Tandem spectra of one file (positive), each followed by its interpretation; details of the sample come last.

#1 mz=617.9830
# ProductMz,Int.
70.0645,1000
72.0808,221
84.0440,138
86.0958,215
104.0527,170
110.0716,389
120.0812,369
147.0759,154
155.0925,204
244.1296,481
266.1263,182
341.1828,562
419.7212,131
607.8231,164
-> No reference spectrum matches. No confident formula. Low-mass fragments fit 155.0925 C6H11N4O+, 147.0759 C5H11N2O3+, 120.0812 C8H10N+, 110.0716 C5H8N3+, 84.0440 C4H6NO+, 72.0808 C4H10N+. Often a marker: 120.0812 (phenylalanine immonium), 110.0716 (histidine immonium); isomers are possible. Retention time: 518 s.

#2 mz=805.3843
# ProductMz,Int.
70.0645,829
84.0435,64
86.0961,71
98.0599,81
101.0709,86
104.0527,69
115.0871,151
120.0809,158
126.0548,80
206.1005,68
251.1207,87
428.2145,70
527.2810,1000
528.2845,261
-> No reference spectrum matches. No confident formula. Low-mass fragments fit 126.0548 C6H8NO2+, 120.0809 C8H10N+, 115.0871 C5H11N2O+, 101.0709 C4H9N2O+, 98.0599 C5H8NO+, 86.0961 C5H12N+, 70.0645 C4H8N+. Often a marker: 120.0809 (phenylalanine immonium), 70.0645 (proline immonium); isomers are possible. Retention time: 519 s.

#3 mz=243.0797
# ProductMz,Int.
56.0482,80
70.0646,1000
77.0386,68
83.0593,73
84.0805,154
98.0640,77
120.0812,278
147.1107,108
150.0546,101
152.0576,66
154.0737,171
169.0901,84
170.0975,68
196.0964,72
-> Tentative composition C10H15N2O3S+. (p = 0.59). Retention time: 521 s.
Assigned peaks: m/z 70.0646 C4H8N+; m/z 77.0386 C6H5+; m/z 84.0805 C5H10N+; m/z 120.0812 C8H10N+; m/z 150.0546 C8H8NO2+ (C2H7NOS lost); m/z 154.0737 C7H10N2O2+•; m/z 196.0964 C10H14NO3+ (HNS lost)

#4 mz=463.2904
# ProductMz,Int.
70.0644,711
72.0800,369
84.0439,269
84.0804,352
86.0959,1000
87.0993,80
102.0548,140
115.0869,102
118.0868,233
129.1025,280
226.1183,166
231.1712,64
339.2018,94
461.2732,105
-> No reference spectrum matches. No confident formula. Low-mass fragments fit 129.1025 C6H13N2O+, 118.0868 C5H12NO2+, 115.0869 C5H11N2O+, 102.0548 C4H8NO2+, 86.0959 C5H12N+, 84.0804 C5H10N+, 84.0439 C4H6NO+. Often a marker: 86.0959 (leucine or isoleucine immonium), 84.0804 (lysine or pipecolate immonium), 84.0439 (glutamate or glutamine fragment); isomers are possible. Retention time: 524 s.

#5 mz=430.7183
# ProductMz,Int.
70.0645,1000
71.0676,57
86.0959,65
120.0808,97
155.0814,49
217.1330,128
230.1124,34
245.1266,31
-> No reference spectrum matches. No confident formula. Low-mass fragments fit 120.0808 C8H10N+, 86.0959 C5H12N+. Retention time: 524 s.

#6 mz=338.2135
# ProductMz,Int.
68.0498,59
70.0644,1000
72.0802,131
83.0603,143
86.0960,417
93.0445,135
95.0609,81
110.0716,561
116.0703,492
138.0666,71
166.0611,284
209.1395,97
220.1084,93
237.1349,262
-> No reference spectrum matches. No confident formula. Low-mass fragments fit 138.0666 C6H8N3O+, 116.0703 C5H10NO2+, 110.0716 C5H8N3+, 95.0609 C5H7N2+, 93.0445 C5H5N2+, 86.0960 C5H12N+, 83.0603 C4H7N2+, 72.0802 C4H10N+, 68.0498 C4H6N+. Often a marker: 110.0716 (histidine immonium), 86.0960 (leucine or isoleucine immonium); isomers are possible. Retention time: 525 s.

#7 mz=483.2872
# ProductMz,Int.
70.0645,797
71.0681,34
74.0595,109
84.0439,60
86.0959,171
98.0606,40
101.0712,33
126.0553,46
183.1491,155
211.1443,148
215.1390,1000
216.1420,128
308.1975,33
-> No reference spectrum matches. No confident formula. Low-mass fragments fit 86.0959 C5H12N+, 84.0439 C4H6NO+, 74.0595 C3H8NO+, 70.0645 C4H8N+. Often a marker: 86.0959 (leucine or isoleucine immonium), 70.0645 (proline immonium); isomers are possible. Retention time: 529 s.

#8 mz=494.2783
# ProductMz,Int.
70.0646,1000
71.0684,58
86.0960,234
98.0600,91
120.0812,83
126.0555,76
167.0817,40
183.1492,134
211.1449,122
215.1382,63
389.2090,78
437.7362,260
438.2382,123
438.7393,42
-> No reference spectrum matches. No confident formula. Low-mass fragments fit 126.0555 C6H8NO2+, 120.0812 C8H10N+, 98.0600 C5H8NO+, 86.0960 C5H12N+, 70.0646 C4H8N+. Often a marker: 86.0960 (leucine or isoleucine immonium), 70.0646 (proline immonium); isomers are possible. Retention time: 530 s.

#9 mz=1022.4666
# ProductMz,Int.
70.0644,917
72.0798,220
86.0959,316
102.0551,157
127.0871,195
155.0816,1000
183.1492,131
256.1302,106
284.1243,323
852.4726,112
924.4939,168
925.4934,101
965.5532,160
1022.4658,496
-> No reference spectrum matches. No confident formula. Low-mass fragments fit 155.0816 C7H11N2O2+, 127.0871 C6H11N2O+, 102.0551 C4H8NO2+, 86.0959 C5H12N+. Often a marker: 86.0959 (leucine or isoleucine immonium); isomers are possible. Retention time: 530 s.

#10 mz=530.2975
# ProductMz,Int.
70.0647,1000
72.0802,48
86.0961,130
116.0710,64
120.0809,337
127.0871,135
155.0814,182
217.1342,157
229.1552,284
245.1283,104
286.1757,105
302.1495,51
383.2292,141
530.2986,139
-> Tentatively CCC(C)C(NC(=O)C1CCCN1C(=O)CNC(=O)C1CCCN1C(=O)C(N)Cc1ccccc1)C(=O)O or a related isomer (C27H39N5O6, [M+H]+). (p = 0.53). Retention time: 531 s.
Assigned peaks: m/z 70.0647 C4H8N+; m/z 72.0802 C4H10N+; m/z 86.0961 C5H12N+; m/z 116.0710 C5H10NO2+; m/z 120.0809 C8H10N+; m/z 127.0871 C6H11N2O+; m/z 155.0814 C7H11N2O2+; m/z 217.1342 C13H17N2O+; m/z 229.1552 C11H21N2O3+; m/z 245.1283 C14H17N2O2+; m/z 286.1757 C13H24N3O4+; m/z 302.1495 C16H20N3O3+; m/z 383.2292 C18H31N4O5+; m/z 530.2986 C27H40N5O6+ precursor
Possible structures for C27H39N5O6 [M+H]+ (probability): 0.40 CCC(C)C(NC(=O)C1CCCN1C(=O)CNC(=O)C1CCCN1C(=O)C(N)Cc1ccccc1)C(=O)O; 0.04 CC(C)CC(NC(=O)C1CCCN1C(=O)CNC(=O)C1CCCN1C(=O)C(N)Cc1ccccc1)C(=O)O (in silico); 0.56 not listed

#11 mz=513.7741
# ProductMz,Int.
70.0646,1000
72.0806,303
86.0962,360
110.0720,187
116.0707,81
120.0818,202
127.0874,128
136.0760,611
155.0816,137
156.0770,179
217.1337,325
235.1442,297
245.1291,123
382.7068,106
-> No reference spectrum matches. No confident formula. Low-mass fragments fit 156.0770 C6H10N3O2+, 155.0816 C7H11N2O2+, 136.0760 C8H10NO+, 127.0874 C6H11N2O+, 116.0707 C5H10NO2+, 86.0962 C5H12N+, 72.0806 C4H10N+, 70.0646 C4H8N+. Often a marker: 136.0760 (tyrosine immonium), 86.0962 (leucine or isoleucine immonium), 70.0646 (proline immonium); isomers are possible. Retention time: 532 s.

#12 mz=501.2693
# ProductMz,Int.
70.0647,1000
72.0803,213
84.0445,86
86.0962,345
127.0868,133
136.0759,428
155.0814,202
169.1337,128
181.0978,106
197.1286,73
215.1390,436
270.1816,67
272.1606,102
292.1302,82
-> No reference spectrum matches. No confident formula. Low-mass fragments fit 169.1337 C9H17N2O+, 155.0814 C7H11N2O2+, 136.0759 C8H10NO+, 127.0868 C6H11N2O+, 86.0962 C5H12N+, 84.0445 C4H6NO+, 72.0803 C4H10N+, 70.0647 C4H8N+. Often a marker: 136.0759 (tyrosine immonium), 86.0962 (leucine or isoleucine immonium), 70.0647 (proline immonium); isomers are possible. Retention time: 534 s.

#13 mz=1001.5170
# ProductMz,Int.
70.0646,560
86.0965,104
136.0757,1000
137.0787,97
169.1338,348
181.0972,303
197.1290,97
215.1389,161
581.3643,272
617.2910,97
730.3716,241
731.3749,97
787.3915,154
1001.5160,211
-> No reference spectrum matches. No confident formula. Low-mass fragments fit 169.1338 C9H17N2O+, 136.0757 C8H10NO+, 86.0965 C5H12N+, 70.0646 C4H8N+. Often a marker: 136.0757 (tyrosine immonium), 70.0646 (proline immonium); isomers are possible. Retention time: 534 s.

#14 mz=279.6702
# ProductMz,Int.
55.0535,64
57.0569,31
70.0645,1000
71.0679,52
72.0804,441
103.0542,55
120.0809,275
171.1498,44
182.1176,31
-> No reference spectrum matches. No confident formula. Low-mass fragments fit 72.0804 C4H10N+, 70.0645 C4H8N+. Often a marker: 70.0645 (proline immonium); isomers are possible. Retention time: 537 s.

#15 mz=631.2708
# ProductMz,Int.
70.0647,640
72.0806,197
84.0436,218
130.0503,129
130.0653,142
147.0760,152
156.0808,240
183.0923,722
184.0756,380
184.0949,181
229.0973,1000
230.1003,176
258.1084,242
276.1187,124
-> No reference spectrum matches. No confident formula. Low-mass fragments fit 156.0808 C11H10N+, 147.0760 C5H11N2O3+, 130.0653 C9H8N+, 130.0503 C5H8NO3+, 72.0806 C4H10N+, 70.0647 C4H8N+. Often a marker: 70.0647 (proline immonium); isomers are possible. Retention time: 539 s.

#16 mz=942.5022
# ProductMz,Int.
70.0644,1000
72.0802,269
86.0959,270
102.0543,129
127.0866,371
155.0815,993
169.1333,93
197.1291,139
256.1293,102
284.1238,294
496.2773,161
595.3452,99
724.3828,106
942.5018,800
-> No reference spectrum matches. No confident formula. Low-mass fragments fit 155.0815 C7H11N2O2+, 127.0866 C6H11N2O+, 86.0959 C5H12N+, 72.0802 C4H10N+. Often a marker: 86.0959 (leucine or isoleucine immonium); isomers are possible. Retention time: 540 s.

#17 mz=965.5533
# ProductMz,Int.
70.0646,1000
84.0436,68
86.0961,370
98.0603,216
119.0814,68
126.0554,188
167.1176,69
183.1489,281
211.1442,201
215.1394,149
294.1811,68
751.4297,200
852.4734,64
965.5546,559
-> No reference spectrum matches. No confident formula. Low-mass fragments fit 126.0554 C6H8NO2+, 119.0814 C4H11N2O2+, 98.0603 C5H8NO+, 86.0961 C5H12N+, 70.0646 C4H8N+. Often a marker: 86.0961 (leucine or isoleucine immonium), 70.0646 (proline immonium); isomers are possible. Retention time: 541 s.

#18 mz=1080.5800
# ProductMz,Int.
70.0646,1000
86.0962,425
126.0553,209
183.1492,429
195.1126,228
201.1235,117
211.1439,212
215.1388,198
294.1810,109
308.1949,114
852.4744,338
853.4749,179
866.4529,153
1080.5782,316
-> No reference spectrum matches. No confident formula. Low-mass fragments fit 126.0553 C6H8NO2+, 86.0962 C5H12N+, 70.0646 C4H8N+. Often a marker: 86.0962 (leucine or isoleucine immonium), 70.0646 (proline immonium); isomers are possible. Retention time: 545 s.

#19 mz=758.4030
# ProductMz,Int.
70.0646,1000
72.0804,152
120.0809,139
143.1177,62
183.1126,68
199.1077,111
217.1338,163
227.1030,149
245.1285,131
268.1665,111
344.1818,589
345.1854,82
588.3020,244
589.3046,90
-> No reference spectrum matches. No confident formula. Low-mass fragments fit 120.0809 C8H10N+, 72.0804 C4H10N+, 70.0646 C4H8N+. Often a marker: 70.0646 (proline immonium); isomers are possible. Retention time: 546 s.

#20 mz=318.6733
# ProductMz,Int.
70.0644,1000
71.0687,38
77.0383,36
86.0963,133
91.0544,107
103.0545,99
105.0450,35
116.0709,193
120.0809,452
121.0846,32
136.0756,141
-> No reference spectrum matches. No confident formula. Low-mass fragments fit 116.0709 C5H10NO2+, 103.0545 C8H7+, 91.0544 C7H7+, 86.0963 C5H12N+. Retention time: 546 s.

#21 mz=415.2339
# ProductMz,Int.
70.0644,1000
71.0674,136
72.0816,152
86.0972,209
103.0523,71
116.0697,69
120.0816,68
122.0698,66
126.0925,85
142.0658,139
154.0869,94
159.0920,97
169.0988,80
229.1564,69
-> Tentative composition C22H31N4O4+. (p = 0.57). Retention time: 551 s.
Assigned peaks: m/z 70.0644 C4H8N+; m/z 72.0816 C4H10N+; m/z 86.0972 C5H12N+; m/z 120.0816 C8H10N+; m/z 142.0658 C10H8N+; m/z 154.0869 C8H12NO2+; m/z 159.0920 C10H11N2+

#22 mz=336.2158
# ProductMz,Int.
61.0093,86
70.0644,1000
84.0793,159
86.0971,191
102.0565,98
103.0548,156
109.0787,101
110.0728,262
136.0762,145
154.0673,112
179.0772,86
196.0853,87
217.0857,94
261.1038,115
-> Ion C19H30NO4+, likely [M+H]+ of C19H29NO4; structure open. This scan alone may not settle the call. (p = 0.77). Retention time: 551 s.
Assigned peaks: m/z 70.0644 C4H8N+; m/z 86.0971 C5H12N+; m/z 103.0548 C8H7+; m/z 136.0762 C8H10NO+

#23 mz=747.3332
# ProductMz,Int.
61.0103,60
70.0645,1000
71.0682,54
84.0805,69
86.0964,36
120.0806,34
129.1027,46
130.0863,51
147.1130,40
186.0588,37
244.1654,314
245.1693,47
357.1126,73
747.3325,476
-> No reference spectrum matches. No confident formula. Low-mass fragments fit 130.0863 C6H12NO2+, 84.0805 C5H10N+, 70.0645 C4H8N+. Often a marker: 70.0645 (proline immonium); isomers are possible. Retention time: 551 s.

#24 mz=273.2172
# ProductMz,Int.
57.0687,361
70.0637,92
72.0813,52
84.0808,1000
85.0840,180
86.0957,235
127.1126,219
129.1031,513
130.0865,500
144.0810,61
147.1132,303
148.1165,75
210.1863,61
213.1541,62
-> Tentatively Lys-C8:0, CCCCCCCC(=O)NC(CCCCN)C(=O)O (C14H28N2O3, [M+H]+). Class: Carboxylic acids and derivatives. (p = 0.57). Retention time: 553 s.
Assigned peaks: m/z 72.0813 C4H10N+; m/z 84.0808 C5H10N+; m/z 86.0957 C5H12N+; m/z 127.1126 C8H15O+; m/z 129.1031 C6H13N2O+; m/z 130.0865 C6H12NO2+; m/z 144.0810 C10H10N+; m/z 147.1132 C6H15N2O2+; m/z 210.1863 C13H24NO+ (CH5NO2 lost)
Possible structures for C14H28N2O3 [M+H]+ (probability): 0.57 Lys-C8:0, CCCCCCCC(=O)NC(CCCCN)C(=O)O; 0.10 N(6)-(Octanoyl)lysine, CCCCCCCC(=O)NCCCCC(N)C(=O)O; 0.33 not listed

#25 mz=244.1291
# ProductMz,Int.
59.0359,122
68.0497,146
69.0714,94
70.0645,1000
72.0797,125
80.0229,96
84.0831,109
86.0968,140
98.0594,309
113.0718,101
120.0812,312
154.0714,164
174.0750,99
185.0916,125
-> Ion C10H18N3O4+, likely [M+H]+ of C10H17N3O4; structure open. Class: Carboxylic acids and derivatives. (p = 0.71). Retention time: 554 s.
Assigned peaks: m/z 68.0497 C4H6N+; m/z 70.0645 C4H8N+; m/z 86.0968 C5H12N+; m/z 98.0594 C5H8NO+; m/z 113.0718 C5H9N2O+; m/z 120.0812 C8H10N+; m/z 185.0916 C8H13N2O3+ (C2H5NO lost)
Possible structures for C10H17N3O4 [M+H]+ (probability): 0.10 Pro-Gly-Ala, CC(NC(=O)CNC(=O)C1CCCN1)C(=O)O; 0.06 Pro-Gln, NC(=O)CCC(NC(=O)C1CCCN1)C(=O)O; 0.84 not listed

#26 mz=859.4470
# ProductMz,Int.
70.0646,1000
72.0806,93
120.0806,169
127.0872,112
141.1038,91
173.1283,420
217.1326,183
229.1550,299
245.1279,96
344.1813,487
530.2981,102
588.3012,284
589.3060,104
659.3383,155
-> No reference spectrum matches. No confident formula. Low-mass fragments fit 127.0872 C6H11N2O+, 120.0806 C8H10N+, 72.0806 C4H10N+, 70.0646 C4H8N+. Often a marker: 120.0806 (phenylalanine immonium), 70.0646 (proline immonium); isomers are possible. Retention time: 556 s.

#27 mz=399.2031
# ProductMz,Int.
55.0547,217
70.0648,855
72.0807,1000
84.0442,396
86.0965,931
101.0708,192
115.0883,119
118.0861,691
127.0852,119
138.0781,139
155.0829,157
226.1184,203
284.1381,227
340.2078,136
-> Tentative composition C21H27N4O4+. This scan alone may not settle the call. (p = 0.71). Retention time: 557 s.
Assigned peaks: m/z 55.0547 C4H7+; m/z 70.0648 C4H8N+; m/z 72.0807 C4H10N+; m/z 84.0442 C4H6NO+; m/z 86.0965 C5H12N+; m/z 101.0708 C4H9N2O+; m/z 118.0861 C5H12NO2+; m/z 138.0781 C7H10N2O+•; m/z 226.1184 C10H16N3O3+

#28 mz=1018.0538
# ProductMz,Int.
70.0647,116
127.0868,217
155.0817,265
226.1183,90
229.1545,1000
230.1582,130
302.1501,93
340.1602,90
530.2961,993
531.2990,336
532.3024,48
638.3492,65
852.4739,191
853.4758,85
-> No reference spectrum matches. No confident formula. Low-mass fragments fit 155.0817 C7H11N2O2+, 127.0868 C6H11N2O+, 70.0647 C4H8N+. Retention time: 557 s.

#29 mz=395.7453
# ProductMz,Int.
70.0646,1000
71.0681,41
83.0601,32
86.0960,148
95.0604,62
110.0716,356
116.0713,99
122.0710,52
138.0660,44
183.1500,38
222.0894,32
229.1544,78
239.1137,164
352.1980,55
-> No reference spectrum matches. No confident formula. Low-mass fragments fit 122.0710 C6H8N3+, 116.0713 C5H10NO2+, 110.0716 C5H8N3+, 95.0604 C5H7N2+, 86.0960 C5H12N+, 70.0646 C4H8N+. Often a marker: 110.0716 (histidine immonium), 70.0646 (proline immonium); isomers are possible. Retention time: 558 s.

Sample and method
Organism: Pseudomonas aeruginosa
Acquired on: timsTOF Pro
Preparation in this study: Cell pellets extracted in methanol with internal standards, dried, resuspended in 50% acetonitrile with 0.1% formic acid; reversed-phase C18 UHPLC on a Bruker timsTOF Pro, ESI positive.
This injection: medium: LB medium; strain: isolate ESP046; extract: methanol; time: grown to OD600 about 2; material: bacterial cell pellet; method: reversed-phase C18 LC-MS, ESI positive, timsTOF Pro
Data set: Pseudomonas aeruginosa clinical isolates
Keywords: Pseudomonas aeruginosa
